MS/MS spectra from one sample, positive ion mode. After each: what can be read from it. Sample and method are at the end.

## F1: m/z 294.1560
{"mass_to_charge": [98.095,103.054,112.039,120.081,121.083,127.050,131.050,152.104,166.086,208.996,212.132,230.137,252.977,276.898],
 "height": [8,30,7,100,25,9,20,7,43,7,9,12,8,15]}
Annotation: Ranked ion formulas (unconfirmed): C12H24NO7+ (score 0.62, explains 54%). Under C12H24NO7+: fragments: 230.137 C11H20NO4+, 166.086 C9H12NO2+, 131.050 C9H7O+, 103.054 C8H7+. Losses from the precursor: CH2O2 + H2O to 230.137. Eluted at 431 s.

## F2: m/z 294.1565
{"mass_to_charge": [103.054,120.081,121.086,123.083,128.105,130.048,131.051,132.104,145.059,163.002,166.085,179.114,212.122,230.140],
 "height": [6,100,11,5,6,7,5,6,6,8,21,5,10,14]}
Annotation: Ranked ion formulas (unconfirmed): C12H24NO7+ (score 0.48, explains 55%). Losses from the precursor: CH2O2 + H2O to 230.140. Eluted at 430 s.

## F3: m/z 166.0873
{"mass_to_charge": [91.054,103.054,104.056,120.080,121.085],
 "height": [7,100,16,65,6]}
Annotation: Tentatively Phenylalanine, NC(Cc1ccccc1)C(=O)O (C9H11NO2, [M+H]+). Confidence 0.51. Eluted at 403 s.
Chance of each structure for C9H11NO2 [M+H]+: 0.51 Phenylalanine, NC(Cc1ccccc1)C(=O)O; 0.49 something else
Peaks: 120.080: C8H10N+ (loss of CH2O2); 103.054: C8H7+ (loss of CH5NO2); 91.054: C7H7+ (loss of C2H5NO2)

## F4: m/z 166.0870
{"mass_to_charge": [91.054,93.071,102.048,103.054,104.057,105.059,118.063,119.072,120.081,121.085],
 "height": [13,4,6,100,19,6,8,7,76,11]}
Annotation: Tentatively Phenylalanine, NC(Cc1ccccc1)C(=O)O (C9H11NO2, [M+H]+). Confidence 0.51. Eluted at 285 s.
Chance of each structure for C9H11NO2 [M+H]+: 0.51 Phenylalanine, NC(Cc1ccccc1)C(=O)O; 0.49 something else
Peaks: 120.081: C8H10N+ (loss of CH2O2); 103.054: C8H7+ (loss of CH5NO2); 93.071: C7H9+ (loss of C2H3NO2); 91.054: C7H7+ (loss of C2H5NO2)

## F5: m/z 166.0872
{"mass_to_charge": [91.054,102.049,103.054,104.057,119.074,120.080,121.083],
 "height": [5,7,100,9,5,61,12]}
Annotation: Tentatively Phenylalanine, NC(Cc1ccccc1)C(=O)O (C9H11NO2, [M+H]+). Confidence 0.51. Eluted at 312 s.
Chance of each structure for C9H11NO2 [M+H]+: 0.51 Phenylalanine, NC(Cc1ccccc1)C(=O)O; 0.49 something else
Peaks: 120.080: C8H10N+ (loss of CH2O2); 103.054: C8H7+ (loss of CH5NO2); 91.054: C7H7+ (loss of C2H5NO2)

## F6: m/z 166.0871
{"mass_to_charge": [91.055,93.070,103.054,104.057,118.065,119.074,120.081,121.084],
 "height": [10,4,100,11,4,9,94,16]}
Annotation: Tentatively Phenylalanine, NC(Cc1ccccc1)C(=O)O (C9H11NO2, [M+H]+). Confidence 0.51. Eluted at 253 s.
Chance of each structure for C9H11NO2 [M+H]+: 0.51 Phenylalanine, NC(Cc1ccccc1)C(=O)O; 0.49 something else
Peaks: 120.081: C8H10N+ (loss of CH2O2); 118.065: C8H8N+ (loss of CH4O2); 103.054: C8H7+ (loss of CH5NO2); 93.070: C7H9+ (loss of C2H3NO2); 91.055: C7H7+ (loss of C2H5NO2)

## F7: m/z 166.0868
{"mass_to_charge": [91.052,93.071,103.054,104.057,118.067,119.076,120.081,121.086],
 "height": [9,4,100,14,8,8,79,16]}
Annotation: Tentatively Phenylalanine, NC(Cc1ccccc1)C(=O)O (C9H11NO2, [M+H]+). Confidence 0.51. Eluted at 289 s.
Chance of each structure for C9H11NO2 [M+H]+: 0.51 Phenylalanine, NC(Cc1ccccc1)C(=O)O; 0.49 something else
Peaks: 120.081: C8H10N+ (loss of CH2O2); 103.054: C8H7+ (loss of CH5NO2); 93.071: C7H9+ (loss of C2H3NO2)

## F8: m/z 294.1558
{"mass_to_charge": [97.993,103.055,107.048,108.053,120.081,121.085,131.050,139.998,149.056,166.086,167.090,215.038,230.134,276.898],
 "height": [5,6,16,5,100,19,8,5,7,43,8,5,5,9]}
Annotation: Ranked ion formulas (unconfirmed): C12H24NO7+ (score 0.60, explains 60%). Top candidate: [M+NH4]+ of C12H20O7. Under C12H24NO7+: main product ions: 166.086 C9H12NO2+, 131.050 C9H7O+, 107.048 C7H7O+, 103.055 C8H7+. Eluted at 389 s.

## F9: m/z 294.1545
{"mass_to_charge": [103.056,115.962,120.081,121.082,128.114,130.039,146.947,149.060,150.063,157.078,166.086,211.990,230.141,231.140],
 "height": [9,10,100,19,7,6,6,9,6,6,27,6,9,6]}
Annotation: Ranked ion formulas (unconfirmed): C16H24NO2S+ (score 0.21, explains 45%). Eluted at 427 s.

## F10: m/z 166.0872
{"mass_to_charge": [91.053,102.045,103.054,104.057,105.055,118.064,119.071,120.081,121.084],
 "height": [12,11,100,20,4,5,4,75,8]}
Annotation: Tentatively Phenylalanine, NC(Cc1ccccc1)C(=O)O (C9H11NO2, [M+H]+). Confidence 0.51. Eluted at 322 s.
Chance of each structure for C9H11NO2 [M+H]+: 0.51 Phenylalanine, NC(Cc1ccccc1)C(=O)O; 0.49 something else
Peaks: 120.081: C8H10N+ (loss of CH2O2); 118.064: C8H8N+ (loss of CH4O2); 103.054: C8H7+ (loss of CH5NO2); 91.053: C7H7+ (loss of C2H5NO2)

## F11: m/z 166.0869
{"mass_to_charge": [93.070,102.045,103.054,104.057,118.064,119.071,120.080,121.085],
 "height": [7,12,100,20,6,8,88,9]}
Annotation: Tentatively Phenylalanine, NC(Cc1ccccc1)C(=O)O (C9H11NO2, [M+H]+). Confidence 0.51. Eluted at 299 s.
Chance of each structure for C9H11NO2 [M+H]+: 0.51 Phenylalanine, NC(Cc1ccccc1)C(=O)O; 0.49 something else
Peaks: 120.080: C8H10N+ (loss of CH2O2); 118.064: C8H8N+ (loss of CH4O2); 103.054: C8H7+ (loss of CH5NO2); 93.070: C7H9+ (loss of C2H3NO2)

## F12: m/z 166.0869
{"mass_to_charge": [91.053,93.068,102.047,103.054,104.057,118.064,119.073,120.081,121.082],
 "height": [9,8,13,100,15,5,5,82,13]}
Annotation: Tentatively Phenylalanine, NC(Cc1ccccc1)C(=O)O (C9H11NO2, [M+H]+). Confidence 0.51. Eluted at 306 s.
Chance of each structure for C9H11NO2 [M+H]+: 0.51 Phenylalanine, NC(Cc1ccccc1)C(=O)O; 0.49 something else
Peaks: 120.081: C8H10N+ (loss of CH2O2); 118.064: C8H8N+ (loss of CH4O2); 103.054: C8H7+ (loss of CH5NO2); 93.068: C7H9+ (loss of C2H3NO2); 91.053: C7H7+ (loss of C2H5NO2)

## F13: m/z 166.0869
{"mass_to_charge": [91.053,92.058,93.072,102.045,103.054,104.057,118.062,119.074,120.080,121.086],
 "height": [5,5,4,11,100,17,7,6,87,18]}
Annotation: Tentatively Phenylalanine, NC(Cc1ccccc1)C(=O)O (C9H11NO2, [M+H]+). Confidence 0.51. Eluted at 278 s.
Chance of each structure for C9H11NO2 [M+H]+: 0.51 Phenylalanine, NC(Cc1ccccc1)C(=O)O; 0.49 something else
Peaks: 120.080: C8H10N+ (loss of CH2O2); 103.054: C8H7+ (loss of CH5NO2); 91.053: C7H7+ (loss of C2H5NO2)

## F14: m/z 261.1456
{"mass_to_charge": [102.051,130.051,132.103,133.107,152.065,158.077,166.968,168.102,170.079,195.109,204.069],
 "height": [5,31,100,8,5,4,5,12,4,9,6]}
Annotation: Losses from the precursor: C5H7NO3 to 132.103. Eluted at 428 s.

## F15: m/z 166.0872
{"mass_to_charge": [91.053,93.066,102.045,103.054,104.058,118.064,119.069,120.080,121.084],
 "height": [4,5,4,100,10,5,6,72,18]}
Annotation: Tentatively Phenylalanine, NC(Cc1ccccc1)C(=O)O (C9H11NO2, [M+H]+). Confidence 0.50. Eluted at 273 s.
Chance of each structure for C9H11NO2 [M+H]+: 0.50 Phenylalanine, NC(Cc1ccccc1)C(=O)O; 0.50 something else
Peaks: 120.080: C8H10N+ (loss of CH2O2); 118.064: C8H8N+ (loss of CH4O2); 103.054: C8H7+ (loss of CH5NO2); 91.053: C7H7+ (loss of C2H5NO2)

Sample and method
Organism or sample type: Pseudomonas aeruginosa
Mass spectrometer: maXis
Preparation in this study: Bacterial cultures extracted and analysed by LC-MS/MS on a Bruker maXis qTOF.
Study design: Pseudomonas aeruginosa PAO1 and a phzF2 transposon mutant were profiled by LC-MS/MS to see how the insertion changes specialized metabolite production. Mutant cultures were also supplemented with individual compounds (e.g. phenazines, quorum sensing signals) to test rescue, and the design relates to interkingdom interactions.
Strain: PAO1 phzF2 transposon mutant
Genotype: phzF2 transposon insertion mutant
Data set: Paeruginosa PAO1 - PhzF2 metabolomics
Repository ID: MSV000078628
